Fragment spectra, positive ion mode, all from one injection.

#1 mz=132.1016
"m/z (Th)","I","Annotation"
"86.0967","67","C5H12N+ (CH2O2 lost)"
"87.1009","17",""
"106.0420","13",""
"113.0589","17",""
"113.9611","13",""
"114.1097","6",""
"115.0758","11","C6H11O2+ (NH3 lost)"
"132.1017","100","C6H14NO2+ (precursor)"
Annotation: Tentatively Leucine, CC(C)CC(N)C(=O)O or a related isomer (C6H13NO2, [M+H]+). Class: Carboxylic acids and derivatives. It comes off at 1.4 min.
Possible structures for C6H13NO2 [M+H]+ (probability): Leucine, CC(C)CC(N)C(=O)O 0.59; Isoleucine, CCC(C)C(N)C(=O)O 0.07; other 0.34

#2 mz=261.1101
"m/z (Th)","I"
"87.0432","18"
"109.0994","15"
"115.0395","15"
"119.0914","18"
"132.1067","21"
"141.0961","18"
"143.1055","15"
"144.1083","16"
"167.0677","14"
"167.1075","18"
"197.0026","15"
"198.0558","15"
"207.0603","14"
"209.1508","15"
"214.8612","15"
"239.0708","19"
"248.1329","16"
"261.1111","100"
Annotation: Tentative composition C13H18NaO4+. This scan alone may not settle the call. Some main peaks are unassigned, so the spectrum may be mixed. It comes off at 1.5 min.

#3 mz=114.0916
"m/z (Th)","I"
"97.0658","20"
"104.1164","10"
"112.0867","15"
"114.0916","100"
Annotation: Composition C6H12NO+; not identified further. It comes off at 1.5 min.

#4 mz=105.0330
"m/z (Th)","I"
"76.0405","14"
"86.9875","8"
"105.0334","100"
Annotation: Tentative composition C7H5O+. This scan alone may not settle the call. It comes off at 1.6 min.

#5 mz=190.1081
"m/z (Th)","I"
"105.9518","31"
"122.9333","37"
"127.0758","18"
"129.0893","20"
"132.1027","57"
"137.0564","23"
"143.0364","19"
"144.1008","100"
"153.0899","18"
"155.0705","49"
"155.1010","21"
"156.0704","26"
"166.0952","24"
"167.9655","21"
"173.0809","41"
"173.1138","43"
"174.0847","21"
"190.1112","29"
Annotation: Composition C8H16NO4+; not identified further. It comes off at 1.8 min.

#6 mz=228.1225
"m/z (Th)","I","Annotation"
"83.0851","7","C6H11+ (C5H7NO4 lost)"
"93.0675","6",""
"105.0326","9","C7H5O+ (C4H13NO3 lost)"
"121.0671","5",""
"121.0999","6",""
"123.0899","6",""
"145.1267","6",""
"148.9107","7",""
"149.0598","100","C9H9O2+ (C2H9NO2 lost)"
"150.0652","8",""
"153.0891","6",""
"154.1272","6",""
"167.0673","5",""
"167.1397","6",""
"195.1053","5",""
"209.1499","11",""
"211.0956","25","C11H15O4+ (NH3 lost)"
"212.0984","8",""
Annotation: Tentative composition C11H18NO4+. It comes off at 1.8 min.

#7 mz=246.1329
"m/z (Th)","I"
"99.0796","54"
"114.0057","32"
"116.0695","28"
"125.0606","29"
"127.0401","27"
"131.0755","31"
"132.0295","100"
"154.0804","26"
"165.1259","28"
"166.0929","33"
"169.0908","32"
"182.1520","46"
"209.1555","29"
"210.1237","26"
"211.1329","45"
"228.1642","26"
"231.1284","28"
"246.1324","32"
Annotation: Tentative composition C11H20NO5+. This scan alone may not settle the call. Some main peaks are unassigned, so the spectrum may be mixed. It comes off at 1.8 min.

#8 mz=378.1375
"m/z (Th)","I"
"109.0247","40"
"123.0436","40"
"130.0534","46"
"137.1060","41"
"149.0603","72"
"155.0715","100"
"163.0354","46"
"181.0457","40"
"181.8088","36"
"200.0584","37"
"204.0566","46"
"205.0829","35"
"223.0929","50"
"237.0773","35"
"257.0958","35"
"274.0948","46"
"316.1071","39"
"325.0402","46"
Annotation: Tentative composition C15H24NO10+. This scan alone may not settle the call. Some main peaks are unassigned, so the spectrum may be mixed. It comes off at 1.8 min.

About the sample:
Organism or sample type: Homo sapiens
MS platform: maXis
Preparation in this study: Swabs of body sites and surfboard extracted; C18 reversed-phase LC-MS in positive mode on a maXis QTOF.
Study design: Skin and surface swab metabolomics of surfers sampled, covering body sites and the surfboard. The design compares body site and surfboard across volunteers.
Method: C18 reversed phase, positive mode, maXis
Material: skin swab: Foot
Study: Surferbiome Ireland
